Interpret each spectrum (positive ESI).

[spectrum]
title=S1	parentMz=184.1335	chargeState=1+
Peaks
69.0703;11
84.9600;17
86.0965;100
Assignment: Ion formula probably C10H18NO2+. Confidence 0.72. It comes off at 2.8 min.
Assigned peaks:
  69.0703 = C5H9+
  86.0965 = C5H12N+ loss of C5H6O2

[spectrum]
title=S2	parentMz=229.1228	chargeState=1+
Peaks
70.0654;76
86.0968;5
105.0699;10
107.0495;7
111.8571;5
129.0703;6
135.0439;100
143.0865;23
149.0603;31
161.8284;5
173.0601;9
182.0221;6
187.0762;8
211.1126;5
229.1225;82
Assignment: Fragments with one fitting formula: 129.0703 C10H9+, 107.0495 C7H7O+, 105.0699 C8H9+, 86.0968 C5H12N+, 70.0654 C4H8N+. Formula: undetermined. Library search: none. It comes off at 3.0 min.

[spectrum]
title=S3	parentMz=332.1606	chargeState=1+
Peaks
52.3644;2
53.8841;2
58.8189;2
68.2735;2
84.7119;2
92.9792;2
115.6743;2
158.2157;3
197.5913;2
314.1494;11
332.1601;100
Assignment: Ion formula probably C17H22N3O4+. A better scan would help confirm this. It comes off at 3.5 min.

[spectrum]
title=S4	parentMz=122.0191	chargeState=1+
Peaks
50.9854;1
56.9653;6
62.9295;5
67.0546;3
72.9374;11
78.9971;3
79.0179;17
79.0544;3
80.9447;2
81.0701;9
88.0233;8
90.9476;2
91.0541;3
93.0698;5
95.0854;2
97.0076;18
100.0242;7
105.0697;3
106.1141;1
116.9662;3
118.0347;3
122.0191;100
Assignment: Formula: undetermined. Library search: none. It comes off at 3.8 min.

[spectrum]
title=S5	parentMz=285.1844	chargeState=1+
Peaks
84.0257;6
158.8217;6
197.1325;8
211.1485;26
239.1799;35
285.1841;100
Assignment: Likely formula C19H24O2 ([M+H]+, ion C19H25O2+). Confidence 0.74. It comes off at 3.9 min.
Assigned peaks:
  197.1325 = C15H17+ loss of C4H8O2
  211.1485 = C16H19+ loss of C3H6O2
  239.1799 = C18H23+ loss of CH2O2
  285.1841 = precursor

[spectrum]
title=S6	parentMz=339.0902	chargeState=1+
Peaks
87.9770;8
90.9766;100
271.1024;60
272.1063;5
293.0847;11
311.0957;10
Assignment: Mass differences fit CO to 311.0957, CH2O2 to 293.0847. Formula: undetermined. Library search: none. It comes off at 4.0 min.

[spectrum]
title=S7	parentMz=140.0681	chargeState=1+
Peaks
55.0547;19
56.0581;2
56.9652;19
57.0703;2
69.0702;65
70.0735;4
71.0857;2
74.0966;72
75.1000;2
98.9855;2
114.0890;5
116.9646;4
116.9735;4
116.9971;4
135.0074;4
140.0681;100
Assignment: The ion is C5H11NNaO2+. It comes off at 4.2 min.

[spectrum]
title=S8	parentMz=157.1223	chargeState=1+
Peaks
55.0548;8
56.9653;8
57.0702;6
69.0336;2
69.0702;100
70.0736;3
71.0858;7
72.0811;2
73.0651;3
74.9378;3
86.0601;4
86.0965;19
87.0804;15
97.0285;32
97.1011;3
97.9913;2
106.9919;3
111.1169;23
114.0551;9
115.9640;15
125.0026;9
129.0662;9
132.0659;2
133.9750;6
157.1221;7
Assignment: Mass differences fit CH2O2 to 111.1169. Fragments with one fitting formula: 111.1169 C8H15+, 87.0804 C5H11O+, 86.0965 C5H12N+, 71.0858 C5H11+, 69.0702 C5H9+, 57.0702 C4H9+, 55.0548 C4H7+. Formula: undetermined. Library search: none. It comes off at 4.2 min.

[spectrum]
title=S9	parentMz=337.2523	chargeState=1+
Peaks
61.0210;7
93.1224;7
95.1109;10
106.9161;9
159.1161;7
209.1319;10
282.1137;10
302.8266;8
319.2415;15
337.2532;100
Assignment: The ion is C24H33O+. A better scan would help confirm this. It comes off at 4.7 min.

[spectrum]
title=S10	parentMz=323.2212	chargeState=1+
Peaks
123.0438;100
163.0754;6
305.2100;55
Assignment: Likely formula C19H30O4 ([M+H]+, ion C19H31O4+). Confidence 0.89. It comes off at 5.7 min.
Chance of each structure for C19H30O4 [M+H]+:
  O=C(O)CCCCCCCCCCCCc1ccc(O)c(O)c1 (in silico): 0.11
  13-(3,5-dihydroxyphenyl)-12-hydroxytridecan-6-one, CCCCCC(=O)CCCCCC(O)Cc1cc(O)cc(O)c1: 0.11
  1-(3,5-dihydroxyphenyl)-12-hydroxytridecan-2-one, CC(O)CCCCCCCCCC(=O)Cc1cc(O)cc(O)c1: 0.10
  1-(3,5-dihydroxyphenyl)-2-hydroxytridecan-6-one, CCCCCCCC(=O)CCCC(O)Cc1cc(O)cc(O)c1: 0.03
  something else: 0.65
Assigned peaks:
  123.0438 = C7H7O2+
  163.0754 = C10H11O2+
  305.2100 = C19H29O3+ loss of H2O

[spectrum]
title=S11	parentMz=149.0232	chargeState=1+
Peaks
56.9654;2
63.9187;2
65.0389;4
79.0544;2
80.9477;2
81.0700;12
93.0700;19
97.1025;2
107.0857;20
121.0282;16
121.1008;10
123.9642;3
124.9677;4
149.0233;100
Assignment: The ion is C8H5O3+. It comes off at 6.9 min.

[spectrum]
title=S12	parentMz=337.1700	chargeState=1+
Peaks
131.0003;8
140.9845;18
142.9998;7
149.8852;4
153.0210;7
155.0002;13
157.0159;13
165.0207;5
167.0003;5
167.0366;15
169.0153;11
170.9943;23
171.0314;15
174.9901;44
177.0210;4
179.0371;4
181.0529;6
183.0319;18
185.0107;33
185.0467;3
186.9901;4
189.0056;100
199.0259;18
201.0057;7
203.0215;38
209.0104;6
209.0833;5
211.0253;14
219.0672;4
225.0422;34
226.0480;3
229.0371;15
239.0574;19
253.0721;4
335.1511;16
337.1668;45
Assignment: Reads as nickel adduct ion (NiC15H35O2S+). Confidence 0.66. It comes off at 7.9 min.

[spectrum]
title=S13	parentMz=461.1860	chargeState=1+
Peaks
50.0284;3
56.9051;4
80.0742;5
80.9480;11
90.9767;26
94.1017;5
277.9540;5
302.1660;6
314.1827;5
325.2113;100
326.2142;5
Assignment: Formula: undetermined. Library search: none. It comes off at 7.9 min.

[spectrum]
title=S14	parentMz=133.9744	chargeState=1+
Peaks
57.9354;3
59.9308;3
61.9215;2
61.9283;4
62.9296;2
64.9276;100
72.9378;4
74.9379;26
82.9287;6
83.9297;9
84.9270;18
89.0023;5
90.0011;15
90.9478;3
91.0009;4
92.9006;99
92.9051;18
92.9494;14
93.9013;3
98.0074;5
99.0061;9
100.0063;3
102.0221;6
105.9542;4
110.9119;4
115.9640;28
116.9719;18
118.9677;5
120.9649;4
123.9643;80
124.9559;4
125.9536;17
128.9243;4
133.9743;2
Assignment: Likely inorganic or metal-containing ion. Confidence 0.80. It comes off at 11.9 min.

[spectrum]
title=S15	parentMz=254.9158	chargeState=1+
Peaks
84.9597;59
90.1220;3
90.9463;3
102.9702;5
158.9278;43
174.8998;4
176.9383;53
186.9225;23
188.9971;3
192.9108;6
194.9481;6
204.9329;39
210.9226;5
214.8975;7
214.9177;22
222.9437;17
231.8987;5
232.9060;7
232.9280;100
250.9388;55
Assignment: Likely inorganic or metal-containing ion. Confidence 0.80. It comes off at 12.0 min.

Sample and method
Source: Rattus
Acquired on: Q Exactive
Preparation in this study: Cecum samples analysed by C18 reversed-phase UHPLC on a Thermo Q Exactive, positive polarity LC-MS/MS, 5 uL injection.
Material: cecum
Method: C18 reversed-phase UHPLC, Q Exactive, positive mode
Study: SEED - Rat Cecum
